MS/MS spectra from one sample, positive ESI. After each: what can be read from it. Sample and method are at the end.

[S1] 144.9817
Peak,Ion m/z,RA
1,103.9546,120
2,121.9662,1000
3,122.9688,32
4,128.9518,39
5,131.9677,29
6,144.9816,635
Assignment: Tentative composition C5H2N2NaS+. A better scan would help confirm this. Much of the strong signal is not assigned to this ion. Eluted at 284 s.

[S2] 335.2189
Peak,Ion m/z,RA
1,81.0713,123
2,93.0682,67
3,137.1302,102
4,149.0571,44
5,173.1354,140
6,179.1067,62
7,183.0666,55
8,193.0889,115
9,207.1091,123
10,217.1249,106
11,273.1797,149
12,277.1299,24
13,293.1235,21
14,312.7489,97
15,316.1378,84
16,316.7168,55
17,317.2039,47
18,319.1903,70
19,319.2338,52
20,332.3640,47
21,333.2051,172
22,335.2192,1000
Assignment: Tentative composition C18H32NaO4+. A better scan would help confirm this. Eluted at 284 s.

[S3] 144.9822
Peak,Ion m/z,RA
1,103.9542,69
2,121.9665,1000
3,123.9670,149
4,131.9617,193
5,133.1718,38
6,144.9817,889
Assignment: Reads as inorganic or metal-containing ion. Estimated probability 0.80. Eluted at 285 s.

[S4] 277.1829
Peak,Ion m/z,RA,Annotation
1,83.0493,110,C5H7O+
2,83.0865,457,C6H11+
3,85.1014,387,C6H13+
4,97.1020,1000,C7H13+
5,99.1170,149,C7H15+
6,111.1166,992,C8H15+
7,112.1209,245,
8,119.0841,102,
9,125.1333,523,C9H17+
10,127.1494,122,C9H19+
11,131.0850,182,C10H11+
12,135.0781,100,
13,139.1487,205,C10H19+
14,149.0277,104,C5H9O3S+
15,151.0424,212,C5H11O3S+
16,165.0588,492,C6H13O3S+
17,179.0763,365,
18,181.1142,92,
19,193.0874,286,
20,207.1054,319,C9H19O3S+ loss of C5H10
21,208.1189,139,
22,211.1011,155,
23,221.1205,334,C10H21O3S+ loss of C4H8
24,222.1361,98,
25,233.1167,115,
26,239.1433,145,
27,267.1564,112,
28,277.1840,236,C14H29O3S+ (precursor)
Assignment: Tentative composition C14H29O3S+. Estimated probability 0.64. Eluted at 286 s.

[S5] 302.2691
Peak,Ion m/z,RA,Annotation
1,86.0581,14,
2,93.0675,11,
3,94.0694,18,
4,97.1032,15,
5,125.1355,21,
6,133.1017,12,
7,140.1031,13,
8,172.1322,11,
9,183.1733,76,C12H23O+
10,189.1716,17,
11,200.2083,34,
12,234.2216,30,
13,235.2247,16,
14,236.2373,163,C16H30N+ loss of CH6O3
15,237.2393,33,
16,246.2210,80,
17,247.2342,12,
18,248.2402,40,
19,249.1861,11,
20,249.2151,40,
21,264.2320,80,
22,265.2378,32,
23,266.2476,1000,C17H32NO+ loss of 2 H2O
24,267.2500,216,
25,284.2565,142,C17H34NO2+ loss of H2O
26,285.1635,25,
27,285.2621,39,
28,302.2704,226,C17H36NO3+ (precursor)
Assignment: A weak lead: SPB 17:1;O3, C17H35NO3, [M+H]+. Estimated probability 0.66. Eluted at 281 s.

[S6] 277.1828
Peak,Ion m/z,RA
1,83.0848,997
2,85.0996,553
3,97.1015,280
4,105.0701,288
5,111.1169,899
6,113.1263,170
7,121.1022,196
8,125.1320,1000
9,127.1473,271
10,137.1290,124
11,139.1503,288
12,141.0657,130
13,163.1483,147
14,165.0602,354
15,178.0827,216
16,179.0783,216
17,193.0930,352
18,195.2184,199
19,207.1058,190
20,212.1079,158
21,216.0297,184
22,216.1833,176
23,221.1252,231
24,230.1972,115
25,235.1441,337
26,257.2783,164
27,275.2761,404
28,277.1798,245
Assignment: Tentative composition C14H29O3S+. Eluted at 289 s.

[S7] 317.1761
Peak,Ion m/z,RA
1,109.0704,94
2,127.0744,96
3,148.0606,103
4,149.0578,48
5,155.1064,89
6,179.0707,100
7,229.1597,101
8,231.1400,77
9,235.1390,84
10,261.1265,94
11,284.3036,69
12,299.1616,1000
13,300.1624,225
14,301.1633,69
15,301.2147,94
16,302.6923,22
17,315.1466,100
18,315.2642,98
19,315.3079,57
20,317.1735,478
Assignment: The ion is C19H25O4+. A better scan would help confirm this. Eluted at 287 s.

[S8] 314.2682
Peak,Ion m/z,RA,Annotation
1,95.0482,56,C6H7O+
2,109.0992,64,
3,116.1076,77,C6H14NO+
4,125.0575,59,
5,131.0886,73,
6,133.1057,67,
7,149.0594,108,
8,169.1560,46,
9,170.1906,74,C11H24N+
10,195.1743,60,C13H23O+
11,211.1761,64,
12,217.1455,50,
13,234.2312,59,
14,248.2343,314,
15,249.2394,80,
16,258.2244,108,
17,259.2252,59,C15H31O3+ loss of C3H5N
18,276.2271,64,
19,278.2467,1000,C18H32NO+ loss of 2 H2O
20,279.1873,79,
21,279.2148,78,
22,279.2473,239,
23,280.2020,50,
24,296.2576,318,C18H34NO2+ loss of H2O
25,297.2243,66,
26,297.2606,88,
27,312.2071,56,
28,314.2650,361,
Assignment: The ion is C18H36NO3+. A better scan would help confirm this. Estimated probability 0.93. Eluted at 278 s.

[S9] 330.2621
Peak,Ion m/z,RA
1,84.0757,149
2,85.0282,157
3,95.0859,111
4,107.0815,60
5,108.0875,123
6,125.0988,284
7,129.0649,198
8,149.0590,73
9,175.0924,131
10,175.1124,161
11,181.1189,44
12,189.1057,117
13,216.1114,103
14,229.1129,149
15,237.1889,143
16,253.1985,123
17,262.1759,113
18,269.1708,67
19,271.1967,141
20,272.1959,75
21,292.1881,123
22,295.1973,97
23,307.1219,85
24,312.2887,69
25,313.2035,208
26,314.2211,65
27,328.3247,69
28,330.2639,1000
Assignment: Tentative composition C18H36NO4+. A better scan would help confirm this. Much of the strong signal is not assigned to this ion. Eluted at 284 s.

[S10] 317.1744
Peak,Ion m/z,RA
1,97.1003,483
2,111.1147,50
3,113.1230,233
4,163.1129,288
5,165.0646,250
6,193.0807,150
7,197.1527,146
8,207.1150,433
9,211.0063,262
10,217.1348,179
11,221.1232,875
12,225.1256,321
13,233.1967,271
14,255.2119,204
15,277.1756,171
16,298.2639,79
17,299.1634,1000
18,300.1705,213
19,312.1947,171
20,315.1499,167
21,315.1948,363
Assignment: Tentative composition C19H25O4+. Eluted at 282 s.

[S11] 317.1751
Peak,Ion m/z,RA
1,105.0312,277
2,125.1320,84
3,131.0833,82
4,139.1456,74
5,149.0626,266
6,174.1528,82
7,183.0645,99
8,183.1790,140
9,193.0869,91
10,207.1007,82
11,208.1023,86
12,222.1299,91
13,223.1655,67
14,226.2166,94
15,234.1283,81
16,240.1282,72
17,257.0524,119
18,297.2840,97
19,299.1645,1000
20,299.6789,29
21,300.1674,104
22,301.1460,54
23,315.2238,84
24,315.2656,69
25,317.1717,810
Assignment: Neutral losses: H2O to 299.1645. Fragments with one fitting formula: 125.1320 C9H17+. Eluted at 286 s.

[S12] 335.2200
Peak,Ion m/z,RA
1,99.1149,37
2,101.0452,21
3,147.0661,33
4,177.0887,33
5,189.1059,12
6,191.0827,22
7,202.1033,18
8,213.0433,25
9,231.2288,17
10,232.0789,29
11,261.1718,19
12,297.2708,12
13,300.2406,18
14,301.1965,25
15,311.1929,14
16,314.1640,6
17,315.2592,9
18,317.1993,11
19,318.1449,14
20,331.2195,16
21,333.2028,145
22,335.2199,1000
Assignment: Tentative composition C18H32NaO4+. A better scan would help confirm this. Eluted at 292 s.

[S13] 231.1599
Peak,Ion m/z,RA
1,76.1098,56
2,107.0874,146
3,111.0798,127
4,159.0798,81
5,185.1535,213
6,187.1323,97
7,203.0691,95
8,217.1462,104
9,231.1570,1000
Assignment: The ion is C12H23O4+. A better scan would help confirm this. Eluted at 283 s.

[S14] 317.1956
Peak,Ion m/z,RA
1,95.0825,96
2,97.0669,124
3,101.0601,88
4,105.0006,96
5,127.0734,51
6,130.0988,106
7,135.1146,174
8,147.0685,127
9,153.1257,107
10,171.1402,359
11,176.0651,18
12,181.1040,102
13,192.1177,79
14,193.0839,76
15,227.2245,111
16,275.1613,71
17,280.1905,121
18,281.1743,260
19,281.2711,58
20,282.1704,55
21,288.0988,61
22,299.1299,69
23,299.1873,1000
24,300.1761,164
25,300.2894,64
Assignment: Tentative composition C16H29O6+. A better scan would help confirm this. Eluted at 275 s.

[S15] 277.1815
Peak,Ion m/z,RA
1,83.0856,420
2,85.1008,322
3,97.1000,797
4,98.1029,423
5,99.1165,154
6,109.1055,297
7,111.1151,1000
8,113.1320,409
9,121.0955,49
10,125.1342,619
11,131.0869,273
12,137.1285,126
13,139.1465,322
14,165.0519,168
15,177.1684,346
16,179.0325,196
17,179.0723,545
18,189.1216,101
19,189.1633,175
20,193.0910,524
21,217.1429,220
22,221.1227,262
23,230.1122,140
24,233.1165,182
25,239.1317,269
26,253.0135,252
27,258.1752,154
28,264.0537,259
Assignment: Tentative composition C17H25O3+. A better scan would help confirm this. Much of the strong signal is not assigned to this ion. Eluted at 282 s.

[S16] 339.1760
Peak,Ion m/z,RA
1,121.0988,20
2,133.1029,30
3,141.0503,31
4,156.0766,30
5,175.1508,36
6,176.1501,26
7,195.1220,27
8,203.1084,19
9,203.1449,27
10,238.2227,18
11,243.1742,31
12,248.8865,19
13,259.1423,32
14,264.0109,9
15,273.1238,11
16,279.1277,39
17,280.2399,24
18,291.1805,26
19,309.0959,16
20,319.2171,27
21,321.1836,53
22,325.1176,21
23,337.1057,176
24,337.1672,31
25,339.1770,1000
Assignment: The ion is C16H28NaO6+. This ion alone may not settle the call. Eluted at 273 s.

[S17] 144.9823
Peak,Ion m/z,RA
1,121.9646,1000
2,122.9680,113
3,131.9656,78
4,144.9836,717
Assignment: Reads as inorganic or metal-containing ion. Estimated probability 0.80. Eluted at 276 s.

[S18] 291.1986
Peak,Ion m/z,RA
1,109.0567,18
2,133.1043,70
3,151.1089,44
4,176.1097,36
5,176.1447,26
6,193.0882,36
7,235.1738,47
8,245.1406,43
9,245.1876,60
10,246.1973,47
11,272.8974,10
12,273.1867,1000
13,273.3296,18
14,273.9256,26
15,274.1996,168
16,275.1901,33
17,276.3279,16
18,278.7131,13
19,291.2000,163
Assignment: Tentative formulas, best first: C15H31O3S+, score 0.56. If right, neutral C15H30O3S, [M+H]+. Assuming C15H31O3S+: assigned ions: 273.1867 C15H29O2S+, 235.1738 C12H27O2S+, 133.1043 C7H17S+. Eluted at 286 s.

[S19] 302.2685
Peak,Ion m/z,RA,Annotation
1,105.0698,33,
2,109.0995,24,
3,125.1315,19,
4,138.0598,38,
5,139.1166,24,
6,157.0866,24,
7,165.1244,21,
8,183.1743,64,C12H23O+
9,200.1983,21,
10,219.1698,19,
11,229.0693,20,
12,235.1189,18,
13,236.2357,253,C16H30N+ loss of CH6O3
14,237.2310,35,
15,238.2546,48,C16H32N+ loss of CH2O2 + H2O
16,246.2260,36,
17,255.2573,20,
18,264.2310,64,
19,266.2476,1000,C17H32NO+ loss of 2 H2O
20,267.2497,109,
21,269.1743,17,
22,280.1653,20,
23,284.2560,264,C17H34NO2+ loss of H2O
24,285.2023,21,
25,285.2628,60,
26,297.1791,20,
27,300.2458,21,
28,302.2681,309,C17H36NO3+ (precursor)
Assignment: A weak lead: SPB 17:1;O3, C17H35NO3, [M+H]+. Estimated probability 0.65. Eluted at 283 s.

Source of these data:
Organism or sample type: Homo sapiens
Mass spectrometer: maXis
Preparation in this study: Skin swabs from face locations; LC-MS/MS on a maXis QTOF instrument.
Material: facial skin swab
Treatment: Colgate facial cleanser
Time: day 14, 84 hours after use
Dataset: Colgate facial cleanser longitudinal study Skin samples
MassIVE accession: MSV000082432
